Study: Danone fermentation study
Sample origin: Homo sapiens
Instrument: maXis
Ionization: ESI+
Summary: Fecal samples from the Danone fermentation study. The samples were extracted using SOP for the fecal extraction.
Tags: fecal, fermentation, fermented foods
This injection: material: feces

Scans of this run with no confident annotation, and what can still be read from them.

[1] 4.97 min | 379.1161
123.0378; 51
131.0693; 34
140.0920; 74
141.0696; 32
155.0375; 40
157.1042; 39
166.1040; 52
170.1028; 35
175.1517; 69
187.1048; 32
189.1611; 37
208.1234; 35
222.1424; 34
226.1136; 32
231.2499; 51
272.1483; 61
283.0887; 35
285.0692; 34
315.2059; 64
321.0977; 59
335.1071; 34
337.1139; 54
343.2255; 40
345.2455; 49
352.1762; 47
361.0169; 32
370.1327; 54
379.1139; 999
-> Ion formula probably C20H20NaO6+. A better scan would help confirm this.

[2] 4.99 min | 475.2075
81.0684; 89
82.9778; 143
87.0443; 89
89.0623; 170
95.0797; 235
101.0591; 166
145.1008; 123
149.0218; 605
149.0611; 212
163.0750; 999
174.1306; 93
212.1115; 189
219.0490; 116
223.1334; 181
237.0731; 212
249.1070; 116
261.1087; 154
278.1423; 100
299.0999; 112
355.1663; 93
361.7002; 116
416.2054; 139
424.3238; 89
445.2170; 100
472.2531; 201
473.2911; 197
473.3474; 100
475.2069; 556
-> Fragments with one fitting formula: 145.1008 C11H13+, 87.0443 C4H7O2+. Formula: undetermined. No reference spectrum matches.

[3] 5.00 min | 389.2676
133.0988; 46
145.1018; 76 C11H13+
147.1156; 254 C11H15+
159.1151; 185
161.1366; 68
165.1256; 56
185.1380; 74
199.1389; 101
227.1412; 55
227.1851; 48
240.1403; 51
243.1489; 46
245.1555; 50
259.1669; 51
271.1723; 55
301.2191; 55
308.2382; 54
309.2523; 58
325.2514; 506 C23H33O+ loss of CH2O2 + H2O
326.2475; 107
335.2381; 52 C24H31O+ loss of 3 H2O
337.2516; 98
353.2435; 166
355.2668; 49
371.2572; 999 C24H35O3+ loss of H2O
372.2619; 198
373.2729; 221
389.2695; 144 C24H37O4+ precursor
-> C24H37O4+; most likely C24H36O4 as [M+H]+. No structure assigned.
Possible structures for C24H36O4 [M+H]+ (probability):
- 0.24 3,12-Diketocholanic acid, CC(CCC(=O)O)C1CCC2C3CCC4CC(=O)CCC4(C)C3CC(=O)C12C
- 0.05 3,11-Dioxo-5beta-cholan-24-oic Acid, CC(CCC(=O)O)C1CCC2C3CCC4CC(=O)CCC4(C)C3C(=O)CC12C
- 0.04 7,12-Dioxo-5beta-cholan-24-oic acid, CC(CCC(=O)O)C1CCC2C3C(=O)CC4CCCCC4(C)C3CC(=O)C12C
- 0.67 something else

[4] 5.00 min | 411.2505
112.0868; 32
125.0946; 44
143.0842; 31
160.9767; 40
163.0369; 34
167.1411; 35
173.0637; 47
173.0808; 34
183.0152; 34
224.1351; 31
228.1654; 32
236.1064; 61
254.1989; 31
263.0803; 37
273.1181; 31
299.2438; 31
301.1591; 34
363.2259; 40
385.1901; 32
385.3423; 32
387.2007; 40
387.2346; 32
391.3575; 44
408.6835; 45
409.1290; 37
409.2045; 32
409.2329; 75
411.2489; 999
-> Ion formula probably C24H36NaO4+.

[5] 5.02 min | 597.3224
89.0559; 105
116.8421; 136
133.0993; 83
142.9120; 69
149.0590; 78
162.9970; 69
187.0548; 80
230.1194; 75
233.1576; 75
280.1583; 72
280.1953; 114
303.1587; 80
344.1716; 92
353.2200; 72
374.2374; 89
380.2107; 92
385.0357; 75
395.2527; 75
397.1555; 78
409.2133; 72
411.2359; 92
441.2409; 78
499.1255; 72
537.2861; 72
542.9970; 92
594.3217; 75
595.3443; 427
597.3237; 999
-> Ion formula C29H50NaO11+; adduct and structure open. A better scan would help confirm this.

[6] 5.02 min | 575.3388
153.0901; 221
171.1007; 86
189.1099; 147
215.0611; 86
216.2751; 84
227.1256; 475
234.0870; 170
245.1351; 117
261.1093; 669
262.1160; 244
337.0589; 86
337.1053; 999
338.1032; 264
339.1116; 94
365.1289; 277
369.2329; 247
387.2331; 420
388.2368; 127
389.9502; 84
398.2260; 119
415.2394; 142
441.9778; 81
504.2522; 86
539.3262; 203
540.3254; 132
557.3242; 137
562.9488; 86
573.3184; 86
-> Ion formula probably C29H51O11+. A better scan would help confirm this. Much of the strong signal is not assigned to this ion.

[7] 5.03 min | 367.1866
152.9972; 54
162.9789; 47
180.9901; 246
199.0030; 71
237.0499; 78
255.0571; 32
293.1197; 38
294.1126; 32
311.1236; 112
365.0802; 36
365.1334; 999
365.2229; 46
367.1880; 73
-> Ion formula probably C16H32O7P+. A better scan would help confirm this. Much of the strong signal is not assigned to this ion.

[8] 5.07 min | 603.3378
86.9017; 41
97.0982; 41
125.0952; 218 C8H13O+
126.0995; 40
171.0989; 150
172.1041; 52
189.1086; 168
227.1266; 794 C12H19O4+
228.1307; 150
245.1399; 90
261.1084; 83
365.1423; 138 C15H25O10+
366.1396; 42
379.2147; 92
397.1694; 73 C16H29O11+
397.2198; 464 C21H33O7+
398.2286; 132 C21H34O7+•
415.2328; 999 C21H35O8+
416.1711; 48
416.2361; 340
417.2372; 40
549.3052; 71 C30H45O9+ loss of 3 H2O
567.3144; 427 C30H47O10+ loss of 2 H2O
568.3157; 61
569.3286; 61
585.3328; 372
586.3320; 171 C30H50O11+•
587.3397; 45
-> Ion formula probably C30H51O12+.

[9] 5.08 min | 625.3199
79.0566; 16
89.0534; 15
115.0545; 17 C9H7+
149.0228; 18 C8H5O3+
177.0258; 17
191.9566; 19
198.9511; 15
199.1109; 14 C14H15O+
211.0923; 42
219.1134; 17
261.1118; 23 C15H17O4+
297.1364; 16
311.1446; 33 C14H24NaO6+
320.1823; 19
382.3146; 15
397.2314; 19
413.2244; 14
415.2323; 44 C21H35O8+
418.9056; 17
437.2146; 183
438.2267; 21 C23H34O8+•
447.0970; 19
481.5526; 14
565.2734; 18
578.1839; 16
622.4134; 25
623.3443; 24
625.3178; 999 C30H50NaO12+ precursor
-> Ion formula probably C30H50NaO12+. A better scan would help confirm this.
Possible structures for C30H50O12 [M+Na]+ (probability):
- 0.12 CC(CC(=O)O)OC1OC(COC(=O)C(C)(C)C)C(OC(=O)C(C)(C)C)C(OC(=O)C(C)(C)C)C1OC(=O)C(C)(C)C
- 0.88 something else

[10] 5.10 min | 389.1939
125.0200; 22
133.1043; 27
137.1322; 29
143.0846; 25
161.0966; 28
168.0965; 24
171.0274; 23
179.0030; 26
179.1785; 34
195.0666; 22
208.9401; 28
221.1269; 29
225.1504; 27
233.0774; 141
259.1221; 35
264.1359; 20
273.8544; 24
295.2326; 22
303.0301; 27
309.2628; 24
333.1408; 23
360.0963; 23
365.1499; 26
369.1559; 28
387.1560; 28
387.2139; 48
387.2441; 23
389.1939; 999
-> Ion formula probably C20H30NaO6+.

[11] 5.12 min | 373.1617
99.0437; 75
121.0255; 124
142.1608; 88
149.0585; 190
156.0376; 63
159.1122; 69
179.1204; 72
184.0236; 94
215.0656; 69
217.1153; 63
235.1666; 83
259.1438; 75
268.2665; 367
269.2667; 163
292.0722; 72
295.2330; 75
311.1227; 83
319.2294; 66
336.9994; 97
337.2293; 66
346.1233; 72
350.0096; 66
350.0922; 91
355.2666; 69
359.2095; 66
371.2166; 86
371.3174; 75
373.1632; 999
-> Ion formula probably C19H26NaO6+.

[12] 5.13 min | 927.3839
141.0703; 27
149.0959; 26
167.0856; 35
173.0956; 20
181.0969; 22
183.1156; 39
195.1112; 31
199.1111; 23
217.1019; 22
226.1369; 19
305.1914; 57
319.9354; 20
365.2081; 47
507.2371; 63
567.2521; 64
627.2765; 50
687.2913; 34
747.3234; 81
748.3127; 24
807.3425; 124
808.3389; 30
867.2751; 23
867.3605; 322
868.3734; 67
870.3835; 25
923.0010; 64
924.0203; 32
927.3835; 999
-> Neutral losses: C2H4O2 to 867.3605, C6H12O6 to 747.3234. Fragments with one fitting formula: 141.0703 C11H9+. Formula: undetermined. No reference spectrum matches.

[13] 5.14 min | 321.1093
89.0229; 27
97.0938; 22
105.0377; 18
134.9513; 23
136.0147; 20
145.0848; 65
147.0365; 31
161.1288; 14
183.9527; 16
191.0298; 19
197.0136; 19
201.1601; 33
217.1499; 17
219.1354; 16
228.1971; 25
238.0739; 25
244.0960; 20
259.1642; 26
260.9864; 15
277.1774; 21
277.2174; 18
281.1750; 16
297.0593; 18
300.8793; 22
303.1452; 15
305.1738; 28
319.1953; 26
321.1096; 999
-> Ion formula probably C18H18NaO4+. A better scan would help confirm this.

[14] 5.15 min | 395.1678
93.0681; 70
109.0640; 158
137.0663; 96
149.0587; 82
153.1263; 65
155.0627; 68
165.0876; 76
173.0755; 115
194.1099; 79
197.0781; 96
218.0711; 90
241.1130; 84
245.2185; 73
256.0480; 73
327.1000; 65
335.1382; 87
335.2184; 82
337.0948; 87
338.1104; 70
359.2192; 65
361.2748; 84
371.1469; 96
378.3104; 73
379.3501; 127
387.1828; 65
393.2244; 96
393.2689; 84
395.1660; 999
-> Ion formula probably C18H28NaO8+. A better scan would help confirm this.

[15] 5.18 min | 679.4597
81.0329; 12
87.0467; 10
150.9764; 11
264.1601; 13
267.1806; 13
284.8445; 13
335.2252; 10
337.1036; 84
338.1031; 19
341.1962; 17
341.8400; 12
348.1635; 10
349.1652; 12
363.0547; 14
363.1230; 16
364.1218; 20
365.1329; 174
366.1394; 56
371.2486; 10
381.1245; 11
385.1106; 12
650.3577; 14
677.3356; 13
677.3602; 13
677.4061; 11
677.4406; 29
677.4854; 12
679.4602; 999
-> Ion formula probably C33H68NaO12+. Another ion of the same compound would help confirm this.

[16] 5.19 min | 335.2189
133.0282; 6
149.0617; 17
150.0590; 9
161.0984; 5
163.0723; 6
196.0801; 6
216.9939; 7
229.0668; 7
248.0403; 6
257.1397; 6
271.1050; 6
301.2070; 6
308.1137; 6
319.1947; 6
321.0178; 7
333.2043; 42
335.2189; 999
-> Ion formula C18H32NaO4+; adduct and structure open.

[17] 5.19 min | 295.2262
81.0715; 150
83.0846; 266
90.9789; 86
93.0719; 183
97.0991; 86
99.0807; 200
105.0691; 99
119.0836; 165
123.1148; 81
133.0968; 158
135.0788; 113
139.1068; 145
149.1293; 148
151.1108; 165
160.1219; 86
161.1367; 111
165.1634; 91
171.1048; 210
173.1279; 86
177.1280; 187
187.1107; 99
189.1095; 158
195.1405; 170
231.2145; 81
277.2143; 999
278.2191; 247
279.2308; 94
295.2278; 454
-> Ion formula C18H31O3+; adduct and structure open.

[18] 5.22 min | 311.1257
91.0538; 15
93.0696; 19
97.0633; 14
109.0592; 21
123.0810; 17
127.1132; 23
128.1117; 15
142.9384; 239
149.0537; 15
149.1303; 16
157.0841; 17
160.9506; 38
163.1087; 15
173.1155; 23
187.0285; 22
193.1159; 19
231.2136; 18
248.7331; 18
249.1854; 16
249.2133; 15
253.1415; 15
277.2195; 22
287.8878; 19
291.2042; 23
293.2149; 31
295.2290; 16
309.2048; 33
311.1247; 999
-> Fragments with one fitting formula: 123.0810 C8H11O+, 93.0696 C7H9+, 91.0538 C7H7+. Formula: undetermined. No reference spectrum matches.

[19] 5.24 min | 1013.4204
129.0730; 26
169.1030; 23
205.0989; 23
207.1152; 19
231.1192; 20 C9H20NaO5+
311.1257; 120
391.2270; 29 C26H31O3+
451.2477; 37 C28H35O5+
469.0482; 48
533.2554; 26
593.2739; 25
619.2219; 99
620.2200; 42
653.2867; 56 C25H49O19+
703.4211; 44
704.4197; 22
713.3180; 36
773.3446; 40
774.3454; 27
833.3561; 35 C40H58NaO17+
834.3647; 41
893.3771; 58
894.3680; 33
953.4032; 179
954.4059; 60
955.3958; 23
955.4486; 26
1013.4197; 999 C46H70NaO23+ precursor
-> Ion formula probably C46H70NaO23+. A better scan would help confirm this.
